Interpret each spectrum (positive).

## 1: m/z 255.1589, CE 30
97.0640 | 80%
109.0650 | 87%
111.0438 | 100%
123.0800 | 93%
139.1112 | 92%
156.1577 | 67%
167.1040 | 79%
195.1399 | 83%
Tentative composition C14H23O4+. The spectrum may be mixed. It comes off at 27.2 min.
Peak assignments: m/z 97.0640 C6H9O+ (loss of C8H14O3) | m/z 109.0650 C7H9O+ (loss of C7H14O3) | m/z 111.0438 C6H7O2+ (loss of C8H16O2) | m/z 123.0800 C8H11O+ (loss of C6H12O3) | m/z 139.1112 C9H15O+ (loss of C5H8O3)

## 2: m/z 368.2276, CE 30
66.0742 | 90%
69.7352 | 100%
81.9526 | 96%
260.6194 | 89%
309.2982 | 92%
Tentative composition C16H34NO8+. Another ion of the same compound would help confirm this. Some main peaks are unassigned, so the spectrum may be mixed. It comes off at 27.2 min.

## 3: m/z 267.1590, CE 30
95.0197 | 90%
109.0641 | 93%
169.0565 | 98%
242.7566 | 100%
Tentative composition C15H23O4+. It comes off at 27.2 min.

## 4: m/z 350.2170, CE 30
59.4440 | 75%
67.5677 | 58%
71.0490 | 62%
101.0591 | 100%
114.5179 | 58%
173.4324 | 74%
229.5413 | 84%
Tentative composition C16H32NO7+. This scan alone may not settle the call. Some main peaks are unassigned, so the spectrum may be mixed. It comes off at 27.2 min.

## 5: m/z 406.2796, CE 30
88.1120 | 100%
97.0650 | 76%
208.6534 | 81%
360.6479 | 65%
Tentative composition C20H40NO7+. This scan alone may not settle the call. The spectrum may be mixed. It comes off at 27.2 min.
Peak assignments: m/z 88.1120 C5H14N+ | m/z 97.0650 C6H9O+

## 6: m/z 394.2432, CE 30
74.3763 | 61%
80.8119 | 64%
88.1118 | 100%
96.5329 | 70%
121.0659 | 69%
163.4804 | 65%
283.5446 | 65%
Tentative composition C18H36NO8+. Another ion of the same compound would help confirm this. Some main peaks are unassigned, so the spectrum may be mixed. It comes off at 27.2 min.

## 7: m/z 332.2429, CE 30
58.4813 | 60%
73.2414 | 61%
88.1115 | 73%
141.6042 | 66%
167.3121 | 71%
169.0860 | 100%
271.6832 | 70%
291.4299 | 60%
Tentative composition C17H34NO5+. This scan alone may not settle the call. Some main peaks are unassigned, so the spectrum may be mixed. The spectrum may be mixed. It comes off at 27.2 min.

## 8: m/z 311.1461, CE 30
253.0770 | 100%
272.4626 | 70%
Tentative composition C14H24NaO6+. Another ion of the same compound would help confirm this. Some main peaks are unassigned, so the spectrum may be mixed. The spectrum may be mixed. It comes off at 27.2 min.

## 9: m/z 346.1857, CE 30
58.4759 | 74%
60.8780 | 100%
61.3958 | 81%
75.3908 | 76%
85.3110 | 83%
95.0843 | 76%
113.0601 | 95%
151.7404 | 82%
Tentative composition C16H28NO7+. This scan alone may not settle the call. Some main peaks are unassigned, so the spectrum may be mixed. The spectrum may be mixed. It comes off at 27.2 min.

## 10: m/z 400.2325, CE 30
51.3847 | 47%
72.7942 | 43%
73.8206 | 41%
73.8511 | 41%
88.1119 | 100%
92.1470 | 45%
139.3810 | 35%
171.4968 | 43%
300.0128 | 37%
Tentative composition C20H34NO7+. This scan alone may not settle the call. Some main peaks are unassigned, so the spectrum may be mixed. The spectrum may be mixed. It comes off at 27.2 min.

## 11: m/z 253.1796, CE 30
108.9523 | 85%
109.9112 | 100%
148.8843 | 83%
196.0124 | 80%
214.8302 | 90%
Tentative composition C15H25O3+. Some main peaks are unassigned, so the spectrum may be mixed. The spectrum may be mixed. It comes off at 27.2 min.

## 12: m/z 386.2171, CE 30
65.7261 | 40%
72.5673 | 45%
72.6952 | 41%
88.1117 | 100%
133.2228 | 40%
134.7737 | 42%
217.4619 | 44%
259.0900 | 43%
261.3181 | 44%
Tentative composition C19H32NO7+. Some main peaks are unassigned, so the spectrum may be mixed. The spectrum may be mixed. It comes off at 27.2 min.

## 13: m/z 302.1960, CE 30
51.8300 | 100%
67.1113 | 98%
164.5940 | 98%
Tentative composition C15H28NO5+. This scan alone may not settle the call. Some main peaks are unassigned, so the spectrum may be mixed. It comes off at 27.2 min.

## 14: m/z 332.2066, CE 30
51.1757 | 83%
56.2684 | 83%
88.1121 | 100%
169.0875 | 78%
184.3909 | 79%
Ion formula C16H30NO6+; adduct and structure open. This scan alone may not settle the call. Some main peaks are unassigned, so the spectrum may be mixed. It comes off at 27.2 min.

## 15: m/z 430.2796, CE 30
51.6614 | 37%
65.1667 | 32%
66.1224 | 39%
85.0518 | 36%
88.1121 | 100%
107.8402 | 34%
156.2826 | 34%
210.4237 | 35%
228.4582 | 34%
Tentative composition C22H40NO7+. This scan alone may not settle the call. Some main peaks are unassigned, so the spectrum may be mixed. The spectrum may be mixed. It comes off at 27.2 min.

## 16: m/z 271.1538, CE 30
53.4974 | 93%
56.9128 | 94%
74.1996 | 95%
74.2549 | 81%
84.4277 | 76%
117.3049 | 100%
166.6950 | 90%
Tentative composition C14H23O5+. Another ion of the same compound would help confirm this. Some main peaks are unassigned, so the spectrum may be mixed. The spectrum may be mixed. It comes off at 27.2 min.

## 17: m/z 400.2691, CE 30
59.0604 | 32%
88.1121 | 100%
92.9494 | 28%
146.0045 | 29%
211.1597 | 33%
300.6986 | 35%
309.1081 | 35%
Tentative composition C21H38NO6+. This scan alone may not settle the call. Some main peaks are unassigned, so the spectrum may be mixed. The spectrum may be mixed. It comes off at 27.2 min.

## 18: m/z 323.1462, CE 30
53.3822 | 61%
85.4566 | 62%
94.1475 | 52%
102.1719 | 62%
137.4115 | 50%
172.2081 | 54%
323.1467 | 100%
Ion formula C15H24NaO6+; adduct and structure open. Another ion of the same compound would help confirm this. Some main peaks are unassigned, so the spectrum may be mixed. It comes off at 27.2 min.

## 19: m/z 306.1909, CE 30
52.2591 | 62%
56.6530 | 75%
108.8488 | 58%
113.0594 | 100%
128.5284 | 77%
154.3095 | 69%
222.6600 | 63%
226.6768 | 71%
Ion formula C14H28NO6+; adduct and structure open. This scan alone may not settle the call. Some main peaks are unassigned, so the spectrum may be mixed. It comes off at 27.3 min.

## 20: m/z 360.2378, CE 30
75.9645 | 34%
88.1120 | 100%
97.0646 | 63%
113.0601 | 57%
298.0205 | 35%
Tentative composition C18H34NO6+. The spectrum may be mixed. It comes off at 27.3 min.
Peak assignments: m/z 88.1120 C5H14N+ | m/z 97.0646 C6H9O+ | m/z 113.0601 C6H9O2+

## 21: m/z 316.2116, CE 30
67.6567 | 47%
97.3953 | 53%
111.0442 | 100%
Ion formula C16H30NO5+; adduct and structure open. This scan alone may not settle the call. Some main peaks are unassigned, so the spectrum may be mixed. The spectrum may be mixed. It comes off at 27.3 min.

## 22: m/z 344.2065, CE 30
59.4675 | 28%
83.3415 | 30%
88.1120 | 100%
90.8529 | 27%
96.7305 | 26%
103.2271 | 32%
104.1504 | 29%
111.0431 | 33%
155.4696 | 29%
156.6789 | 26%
Tentative composition C17H30NO6+. Some main peaks are unassigned, so the spectrum may be mixed. It comes off at 27.3 min.

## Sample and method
Sample origin: Caenorhabditis elegans
Acquired on: Thermo Orbitrap ID-X Tribrid
Sample metadata: medium: NGM plates with OP50, 51 mM NaCl; genotype: wild type; time: day 1 adult; material: whole worms (day 1 adults); method: positive mode lipidomics, C18; chromatography: Reversed phase; Thermo Accucore Vanquish C18+ UHPLC (100 x 2.1mm, 1.5um)
Data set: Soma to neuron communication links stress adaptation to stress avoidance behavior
